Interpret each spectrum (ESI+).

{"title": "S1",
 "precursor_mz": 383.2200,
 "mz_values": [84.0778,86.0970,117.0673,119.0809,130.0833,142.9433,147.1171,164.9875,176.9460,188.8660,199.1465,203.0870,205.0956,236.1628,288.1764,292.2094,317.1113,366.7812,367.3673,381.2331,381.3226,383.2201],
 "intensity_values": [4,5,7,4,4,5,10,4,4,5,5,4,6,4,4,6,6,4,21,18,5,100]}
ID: Small ions: 119.0809 C4H11N2O2+. Observed at 5.6 min.

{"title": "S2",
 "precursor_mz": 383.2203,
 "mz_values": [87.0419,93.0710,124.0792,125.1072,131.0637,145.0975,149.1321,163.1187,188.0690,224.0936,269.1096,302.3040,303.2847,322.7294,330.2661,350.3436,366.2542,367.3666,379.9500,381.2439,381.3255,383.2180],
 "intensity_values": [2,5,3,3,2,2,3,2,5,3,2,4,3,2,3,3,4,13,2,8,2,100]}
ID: Small ions: 149.1321 C11H17+, 125.1072 C7H13N2+. Observed at 5.6 min.

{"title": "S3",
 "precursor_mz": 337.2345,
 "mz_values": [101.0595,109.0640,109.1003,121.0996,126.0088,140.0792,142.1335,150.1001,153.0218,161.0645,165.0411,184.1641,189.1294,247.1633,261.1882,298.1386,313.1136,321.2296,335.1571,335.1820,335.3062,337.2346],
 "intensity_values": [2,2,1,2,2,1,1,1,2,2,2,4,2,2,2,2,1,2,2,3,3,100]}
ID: Ion formula probably C18H34NaO4+. This ion alone may not settle the call. Observed at 5.6 min.

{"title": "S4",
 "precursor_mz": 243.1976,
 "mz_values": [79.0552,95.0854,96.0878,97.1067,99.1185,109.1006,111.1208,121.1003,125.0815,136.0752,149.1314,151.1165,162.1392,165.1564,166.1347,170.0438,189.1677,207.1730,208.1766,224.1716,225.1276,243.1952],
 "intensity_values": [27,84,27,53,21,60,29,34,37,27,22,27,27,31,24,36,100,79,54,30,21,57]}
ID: No annotation. Observed at 5.6 min.

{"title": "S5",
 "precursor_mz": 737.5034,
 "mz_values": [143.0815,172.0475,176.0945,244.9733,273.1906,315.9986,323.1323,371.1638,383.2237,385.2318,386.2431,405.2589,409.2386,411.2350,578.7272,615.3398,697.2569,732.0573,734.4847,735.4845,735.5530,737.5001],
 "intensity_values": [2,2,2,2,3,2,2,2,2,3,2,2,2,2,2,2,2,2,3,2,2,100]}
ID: Composition C36H74NaO13+; not identified further. This ion alone may not settle the call. Observed at 5.7 min.

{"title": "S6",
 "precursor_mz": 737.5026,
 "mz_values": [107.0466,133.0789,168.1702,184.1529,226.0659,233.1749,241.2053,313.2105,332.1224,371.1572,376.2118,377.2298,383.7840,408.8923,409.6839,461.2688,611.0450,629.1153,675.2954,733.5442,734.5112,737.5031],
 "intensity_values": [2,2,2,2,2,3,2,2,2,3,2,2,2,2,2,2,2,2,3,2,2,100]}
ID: Composition C36H74NaO13+; not identified further. This ion alone may not settle the call. Observed at 5.7 min.

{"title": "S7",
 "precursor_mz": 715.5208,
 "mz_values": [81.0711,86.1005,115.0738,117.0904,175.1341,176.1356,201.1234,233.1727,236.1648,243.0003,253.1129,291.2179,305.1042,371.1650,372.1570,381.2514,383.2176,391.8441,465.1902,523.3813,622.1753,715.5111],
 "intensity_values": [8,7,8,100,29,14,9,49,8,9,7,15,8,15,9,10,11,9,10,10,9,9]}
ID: Composition C36H75O13+; not identified further. A better scan would help confirm this. Observed at 5.7 min.

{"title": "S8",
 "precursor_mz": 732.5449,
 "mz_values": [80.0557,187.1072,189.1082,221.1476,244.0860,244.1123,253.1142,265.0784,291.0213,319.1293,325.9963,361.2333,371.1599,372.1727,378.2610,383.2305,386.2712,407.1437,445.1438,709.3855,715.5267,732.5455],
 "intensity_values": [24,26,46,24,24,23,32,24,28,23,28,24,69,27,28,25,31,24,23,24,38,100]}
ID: Ion formula probably C36H78NO13+. A better scan would help confirm this. Observed at 5.7 min.

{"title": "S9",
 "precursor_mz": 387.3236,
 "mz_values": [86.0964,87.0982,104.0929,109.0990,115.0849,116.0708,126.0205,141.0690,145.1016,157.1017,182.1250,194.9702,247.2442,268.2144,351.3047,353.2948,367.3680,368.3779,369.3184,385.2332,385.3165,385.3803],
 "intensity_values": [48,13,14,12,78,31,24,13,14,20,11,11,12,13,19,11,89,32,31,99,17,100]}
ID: Small ions: 141.0690 C11H9+, 86.0964 C5H12N+. Observed at 5.7 min.

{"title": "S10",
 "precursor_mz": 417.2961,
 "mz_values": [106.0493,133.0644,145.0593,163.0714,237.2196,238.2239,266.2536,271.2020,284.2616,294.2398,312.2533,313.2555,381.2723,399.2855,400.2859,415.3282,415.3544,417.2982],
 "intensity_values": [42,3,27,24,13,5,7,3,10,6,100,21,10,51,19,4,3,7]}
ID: Likely formula C21H40N2O6 ([M+H]+, ion C21H41N2O6+). Observed at 5.8 min.

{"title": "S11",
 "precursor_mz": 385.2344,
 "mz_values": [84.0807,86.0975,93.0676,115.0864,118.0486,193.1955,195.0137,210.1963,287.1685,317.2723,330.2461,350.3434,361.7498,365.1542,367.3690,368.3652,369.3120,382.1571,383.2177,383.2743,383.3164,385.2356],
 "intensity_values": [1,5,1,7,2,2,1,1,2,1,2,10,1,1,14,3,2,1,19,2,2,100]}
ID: Small ions: 115.0864 C5H11N2O+, 84.0807 C5H10N+. Observed at 5.8 min.

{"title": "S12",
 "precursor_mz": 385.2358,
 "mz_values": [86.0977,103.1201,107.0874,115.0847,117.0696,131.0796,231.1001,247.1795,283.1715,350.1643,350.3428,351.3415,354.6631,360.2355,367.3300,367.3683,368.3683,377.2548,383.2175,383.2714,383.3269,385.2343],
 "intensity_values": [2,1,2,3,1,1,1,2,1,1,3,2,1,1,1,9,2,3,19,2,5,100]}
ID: Small ions: 117.0696 C9H9+. Observed at 5.8 min.

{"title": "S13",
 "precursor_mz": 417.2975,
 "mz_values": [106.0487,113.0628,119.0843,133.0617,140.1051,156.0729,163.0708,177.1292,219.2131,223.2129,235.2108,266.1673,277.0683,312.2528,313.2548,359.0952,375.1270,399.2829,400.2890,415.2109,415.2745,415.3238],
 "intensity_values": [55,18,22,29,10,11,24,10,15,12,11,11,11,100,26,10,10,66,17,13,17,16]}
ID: Likely formula C21H40N2O6 ([M+H]+, ion C21H41N2O6+). A better scan would help confirm this. Observed at 5.8 min.
Annotated peaks: 106.0487: C3H8NO3+; 119.0843: C9H11+; 163.0708: C5H11N2O4+; 312.2528: C18H34NO3+; 399.2829: C21H39N2O5+ loss of H2O
Chance of each structure for C21H40N2O6 [M+H]+: CCCCCCCCCCCCCC(O)CC(=O)NCC(=O)NC(CO)C(=O)O (in silico) 0.12; CC(C)CCCCCCCCCCC(O)CC(=O)NCC(=O)NC(CO)C(=O)O (in silico) 0.03; something else 0.85

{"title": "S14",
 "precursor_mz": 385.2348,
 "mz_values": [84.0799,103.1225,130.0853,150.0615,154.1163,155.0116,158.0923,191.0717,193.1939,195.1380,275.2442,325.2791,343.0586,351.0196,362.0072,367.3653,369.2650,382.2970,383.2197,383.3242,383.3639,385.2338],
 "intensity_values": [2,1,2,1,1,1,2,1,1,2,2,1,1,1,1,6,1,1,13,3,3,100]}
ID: Small ions: 130.0853 C6H12NO2+, 103.1225 C5H15N2+, 84.0799 C5H10N+. Observed at 5.8 min.

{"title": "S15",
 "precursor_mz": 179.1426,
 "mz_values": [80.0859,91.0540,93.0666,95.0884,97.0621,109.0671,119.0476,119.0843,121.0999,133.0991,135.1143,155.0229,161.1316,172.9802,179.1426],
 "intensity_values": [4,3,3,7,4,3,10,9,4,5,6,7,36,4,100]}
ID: Composition C12H19O+; not identified further. A better scan would help confirm this. Observed at 5.9 min.
Annotated peaks: 91.0540: C7H7+ loss of C5H12O; 119.0843: C9H11+ loss of C3H8O; 121.0999: C9H13+ loss of C3H6O; 161.1316: C12H17+ loss of H2O; 179.1426: C12H19O+ (precursor)
Chance of each structure for C12H18O [M+H]+: 2-cyclohexylidenecyclohexan-1-one, O=C1CCCCC1=C1CCCCC1 0.15; C=CC1(C)C(=C)OC2CCCCC21 0.07; Geijerone, C=CC1(C)CCC(=O)CC1C(=C)C 0.06; something else 0.72

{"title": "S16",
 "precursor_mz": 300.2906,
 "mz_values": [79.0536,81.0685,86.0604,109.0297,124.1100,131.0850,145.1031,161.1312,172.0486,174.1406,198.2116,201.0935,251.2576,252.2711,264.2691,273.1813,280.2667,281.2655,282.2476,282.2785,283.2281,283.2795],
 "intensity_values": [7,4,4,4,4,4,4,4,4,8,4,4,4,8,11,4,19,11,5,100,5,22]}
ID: Composition C18H38NO2+; not identified further. A better scan would help confirm this. Observed at 5.9 min.
Annotated peaks: 79.0536: C6H7+; 282.2785: C18H36NO+ loss of H2O

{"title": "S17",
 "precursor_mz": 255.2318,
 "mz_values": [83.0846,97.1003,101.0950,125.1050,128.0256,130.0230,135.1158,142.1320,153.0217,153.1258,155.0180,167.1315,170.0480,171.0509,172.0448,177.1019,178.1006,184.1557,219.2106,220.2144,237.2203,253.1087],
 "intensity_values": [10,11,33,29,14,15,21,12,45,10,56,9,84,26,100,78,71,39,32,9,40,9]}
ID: Likely formula C16H30O2 ([M+H]+, ion C16H31O2+). Some main peaks are unassigned, so the spectrum may be mixed. Observed at 5.9 min.

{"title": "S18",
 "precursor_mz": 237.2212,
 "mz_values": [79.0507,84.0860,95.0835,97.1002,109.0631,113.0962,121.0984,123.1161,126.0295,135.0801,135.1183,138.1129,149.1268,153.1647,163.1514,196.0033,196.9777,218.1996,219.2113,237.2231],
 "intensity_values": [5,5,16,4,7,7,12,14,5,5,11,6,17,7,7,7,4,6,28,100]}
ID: Small ions: 123.1161 C9H15+. Observed at 5.9 min.

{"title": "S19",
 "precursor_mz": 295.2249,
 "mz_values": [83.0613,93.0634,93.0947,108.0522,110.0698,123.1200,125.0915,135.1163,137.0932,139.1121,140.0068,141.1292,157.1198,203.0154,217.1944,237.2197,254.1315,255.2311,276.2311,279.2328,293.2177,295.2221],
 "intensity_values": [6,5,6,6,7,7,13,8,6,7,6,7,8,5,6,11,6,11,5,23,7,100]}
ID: Small ions: 135.1163 C10H15+. Observed at 5.9 min.

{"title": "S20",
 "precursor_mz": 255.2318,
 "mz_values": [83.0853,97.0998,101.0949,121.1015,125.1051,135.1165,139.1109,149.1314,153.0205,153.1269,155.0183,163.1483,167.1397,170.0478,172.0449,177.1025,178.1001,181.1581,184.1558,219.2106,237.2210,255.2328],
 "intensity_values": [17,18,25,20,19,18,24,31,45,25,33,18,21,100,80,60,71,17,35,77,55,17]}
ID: Likely formula C16H30O2 ([M+H]+, ion C16H31O2+). Observed at 5.9 min.

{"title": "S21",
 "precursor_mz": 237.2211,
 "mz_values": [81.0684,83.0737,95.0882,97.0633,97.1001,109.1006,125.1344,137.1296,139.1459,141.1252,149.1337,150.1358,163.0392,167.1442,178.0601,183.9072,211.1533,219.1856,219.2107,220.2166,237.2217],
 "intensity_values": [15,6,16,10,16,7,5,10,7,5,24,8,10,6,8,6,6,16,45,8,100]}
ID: Likely formula C16H28O ([M+H]+, ion C16H29O+). Observed at 5.9 min.

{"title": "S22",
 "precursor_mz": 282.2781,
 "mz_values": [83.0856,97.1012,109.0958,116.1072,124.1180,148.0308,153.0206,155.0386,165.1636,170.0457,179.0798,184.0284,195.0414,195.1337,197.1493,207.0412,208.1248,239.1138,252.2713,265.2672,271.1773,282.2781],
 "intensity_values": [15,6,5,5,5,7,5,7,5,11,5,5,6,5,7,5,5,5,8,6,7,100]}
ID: Ion formula probably C18H36NO+. A better scan would help confirm this. Observed at 6.0 min.

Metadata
Organism or sample type: Homo sapiens
Acquired on: maXis impact HD
Material: stool (fecal swab)
Method: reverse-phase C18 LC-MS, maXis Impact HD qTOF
Extract: 90% ethanol-water
Title: American Gut Phase 1 - Metabolomics
Tags: human, stool, fecal, metabolome
